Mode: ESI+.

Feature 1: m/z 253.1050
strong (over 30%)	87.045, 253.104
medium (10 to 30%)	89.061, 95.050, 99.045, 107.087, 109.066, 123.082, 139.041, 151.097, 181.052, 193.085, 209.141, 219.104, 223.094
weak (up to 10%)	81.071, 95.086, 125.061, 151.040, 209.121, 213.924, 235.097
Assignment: Tentative composition C11H18NaO5+. This scan alone may not settle the call. tR 1.4 min.

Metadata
Source given for the study: environmental samples
Mass spectrometer: Q-Exactive
Preparation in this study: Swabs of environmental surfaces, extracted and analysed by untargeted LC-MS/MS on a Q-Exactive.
Setting: human habitat
Material: environmental swab
Title: MS Human Habitat Group 2
Keywords: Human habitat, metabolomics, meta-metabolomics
